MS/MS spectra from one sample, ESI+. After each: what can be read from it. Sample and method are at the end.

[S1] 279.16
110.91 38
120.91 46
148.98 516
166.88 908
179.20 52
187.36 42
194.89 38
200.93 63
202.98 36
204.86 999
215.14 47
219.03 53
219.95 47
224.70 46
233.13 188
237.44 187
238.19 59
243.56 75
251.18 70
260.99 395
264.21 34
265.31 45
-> Best ion formula, uncertain: C16H23O4+. This spectrum alone may not be enough to confirm it. Observed at 2553 s. CE 35.

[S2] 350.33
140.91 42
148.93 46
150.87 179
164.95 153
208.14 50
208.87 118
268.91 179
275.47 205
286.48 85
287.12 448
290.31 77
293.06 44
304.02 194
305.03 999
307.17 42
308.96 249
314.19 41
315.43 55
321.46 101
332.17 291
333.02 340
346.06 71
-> Best ion formula, uncertain: C19H44NO4+. This spectrum alone may not be enough to confirm it. Observed at 2398 s. CE 35.

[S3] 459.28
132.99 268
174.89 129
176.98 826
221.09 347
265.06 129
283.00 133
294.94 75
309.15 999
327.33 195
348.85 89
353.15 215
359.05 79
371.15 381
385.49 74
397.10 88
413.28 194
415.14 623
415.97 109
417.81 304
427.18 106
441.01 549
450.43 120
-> Best ion formula, uncertain: C20H43O11+. This spectrum alone may not be enough to confirm it. Observed at 2411 s. CE 35.

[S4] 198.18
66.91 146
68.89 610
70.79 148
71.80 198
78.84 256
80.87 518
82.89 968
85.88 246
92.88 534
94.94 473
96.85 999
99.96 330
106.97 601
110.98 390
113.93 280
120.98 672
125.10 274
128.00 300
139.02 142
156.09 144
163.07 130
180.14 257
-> Best ion formula, uncertain: C12H24NO+. This spectrum alone may not be enough to confirm it. Observed at 2504 s. CE 35.

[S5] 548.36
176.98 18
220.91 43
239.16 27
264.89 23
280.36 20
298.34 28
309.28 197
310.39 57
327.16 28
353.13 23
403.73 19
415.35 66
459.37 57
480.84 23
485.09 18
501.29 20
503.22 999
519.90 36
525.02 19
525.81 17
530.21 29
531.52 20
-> Best ion formula, uncertain: C24H54NO12+. This spectrum alone may not be enough to confirm it. Observed at 2473 s. CE 35.

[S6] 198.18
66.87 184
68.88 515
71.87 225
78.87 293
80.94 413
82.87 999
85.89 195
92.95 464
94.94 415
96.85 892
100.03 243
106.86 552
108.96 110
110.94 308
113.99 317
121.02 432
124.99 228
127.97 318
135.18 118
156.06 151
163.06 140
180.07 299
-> Best ion formula, uncertain: C12H24NO+. This spectrum alone may not be enough to confirm it. Observed at 2421 s. CE 35.

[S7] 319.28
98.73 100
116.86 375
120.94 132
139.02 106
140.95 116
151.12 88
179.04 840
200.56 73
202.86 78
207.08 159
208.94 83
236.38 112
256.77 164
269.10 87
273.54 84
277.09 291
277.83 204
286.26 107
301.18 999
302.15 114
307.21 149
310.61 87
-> Best ion formula, uncertain: C18H39O4+. This spectrum alone may not be enough to confirm it. Observed at 2524 s. CE 35.

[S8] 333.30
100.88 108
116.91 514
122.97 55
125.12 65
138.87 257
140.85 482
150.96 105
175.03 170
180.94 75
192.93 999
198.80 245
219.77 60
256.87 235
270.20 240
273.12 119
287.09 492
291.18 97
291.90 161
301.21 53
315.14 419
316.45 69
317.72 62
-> Best ion formula, uncertain: C19H41O4+. This spectrum alone may not be enough to confirm it. Observed at 2533 s. CE 35.

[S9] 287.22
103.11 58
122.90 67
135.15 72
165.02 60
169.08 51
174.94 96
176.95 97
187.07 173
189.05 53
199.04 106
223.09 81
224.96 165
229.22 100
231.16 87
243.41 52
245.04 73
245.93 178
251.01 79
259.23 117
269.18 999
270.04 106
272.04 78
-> Best ion formula, uncertain: C16H31O4+. This spectrum alone may not be enough to confirm it. Observed at 2532 s. CE 35.

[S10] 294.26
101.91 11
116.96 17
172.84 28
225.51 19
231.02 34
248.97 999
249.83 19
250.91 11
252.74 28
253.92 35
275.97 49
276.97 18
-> Best ion formula, uncertain: C15H36NO4+. This spectrum alone may not be enough to confirm it. Observed at 2492 s. CE 35.

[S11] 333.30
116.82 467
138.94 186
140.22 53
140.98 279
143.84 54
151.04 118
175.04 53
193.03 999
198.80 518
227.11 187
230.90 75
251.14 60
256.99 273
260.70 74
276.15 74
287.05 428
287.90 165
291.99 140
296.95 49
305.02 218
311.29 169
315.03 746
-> Best ion formula, uncertain: C19H41O4+. This spectrum alone may not be enough to confirm it. Observed at 2455 s. CE 35.

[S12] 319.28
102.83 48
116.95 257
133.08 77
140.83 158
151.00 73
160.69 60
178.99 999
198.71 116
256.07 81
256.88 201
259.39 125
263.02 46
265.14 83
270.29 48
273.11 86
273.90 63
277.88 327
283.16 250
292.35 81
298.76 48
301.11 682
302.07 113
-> Best ion formula, uncertain: C18H39O4+. This spectrum alone may not be enough to confirm it. Observed at 2499 s. CE 35.

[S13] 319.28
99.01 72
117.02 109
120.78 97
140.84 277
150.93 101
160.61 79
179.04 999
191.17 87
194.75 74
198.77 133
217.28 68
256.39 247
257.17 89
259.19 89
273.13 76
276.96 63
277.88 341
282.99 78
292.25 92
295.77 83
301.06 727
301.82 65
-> Best ion formula, uncertain: C18H39O4+. This spectrum alone may not be enough to confirm it. Observed at 2432 s. CE 35.

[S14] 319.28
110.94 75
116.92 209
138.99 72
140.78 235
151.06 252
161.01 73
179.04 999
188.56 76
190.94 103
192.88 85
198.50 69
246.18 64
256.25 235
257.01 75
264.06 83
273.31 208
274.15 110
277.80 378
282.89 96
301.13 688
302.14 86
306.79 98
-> Best ion formula, uncertain: C18H39O4+. This spectrum alone may not be enough to confirm it. Observed at 2393 s. CE 35.

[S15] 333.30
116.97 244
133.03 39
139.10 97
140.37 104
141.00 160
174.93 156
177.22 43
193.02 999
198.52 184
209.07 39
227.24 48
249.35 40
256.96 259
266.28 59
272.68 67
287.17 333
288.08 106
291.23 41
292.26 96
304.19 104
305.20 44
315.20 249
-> Best ion formula, uncertain: C19H41O4+. This spectrum alone may not be enough to confirm it. Observed at 2482 s. CE 35.

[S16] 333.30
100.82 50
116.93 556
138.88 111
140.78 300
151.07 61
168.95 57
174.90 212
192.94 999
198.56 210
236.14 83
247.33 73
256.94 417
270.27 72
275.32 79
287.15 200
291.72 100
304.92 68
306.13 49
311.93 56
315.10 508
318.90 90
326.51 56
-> Best ion formula, uncertain: C19H41O4+. This spectrum alone may not be enough to confirm it. Observed at 2400 s. CE 35.

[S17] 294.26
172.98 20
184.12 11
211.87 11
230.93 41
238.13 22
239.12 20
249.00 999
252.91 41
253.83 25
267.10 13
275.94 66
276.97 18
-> Best ion formula, uncertain: C15H36NO4+. This spectrum alone may not be enough to confirm it. Observed at 2466 s. CE 35.

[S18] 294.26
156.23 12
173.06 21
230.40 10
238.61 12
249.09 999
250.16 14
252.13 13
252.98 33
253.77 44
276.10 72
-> Best ion formula, uncertain: C15H36NO4+. This spectrum alone may not be enough to confirm it. Observed at 2521 s. CE 35.

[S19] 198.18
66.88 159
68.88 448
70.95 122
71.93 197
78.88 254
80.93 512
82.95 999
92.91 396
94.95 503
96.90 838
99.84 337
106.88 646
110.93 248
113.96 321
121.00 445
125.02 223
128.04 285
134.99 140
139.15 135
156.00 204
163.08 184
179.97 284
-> Best ion formula, uncertain: C12H24NO+. This spectrum alone may not be enough to confirm it. Observed at 2448 s. CE 35.

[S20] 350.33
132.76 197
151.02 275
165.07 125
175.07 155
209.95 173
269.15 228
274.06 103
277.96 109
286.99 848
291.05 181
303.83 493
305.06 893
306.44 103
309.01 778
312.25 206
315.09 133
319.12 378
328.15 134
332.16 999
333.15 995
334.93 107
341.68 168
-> Best ion formula, uncertain: C19H44NO4+. This spectrum alone may not be enough to confirm it. Observed at 2548 s. CE 35.

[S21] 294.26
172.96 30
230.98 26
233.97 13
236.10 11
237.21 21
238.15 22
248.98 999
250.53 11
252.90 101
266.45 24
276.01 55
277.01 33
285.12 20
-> Best ion formula, uncertain: C15H36NO4+. This spectrum alone may not be enough to confirm it. Observed at 2361 s. CE 35.

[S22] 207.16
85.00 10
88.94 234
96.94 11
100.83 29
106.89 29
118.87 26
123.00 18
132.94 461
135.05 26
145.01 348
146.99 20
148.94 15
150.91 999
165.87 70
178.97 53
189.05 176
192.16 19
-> Best ion formula, uncertain: C10H23O4+. This spectrum alone may not be enough to confirm it. Observed at 2446 s. CE 35.

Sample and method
Acquired on: LTQ-FT (Thermo Fisher Scientific)
Sample metadata: blank injection
Study: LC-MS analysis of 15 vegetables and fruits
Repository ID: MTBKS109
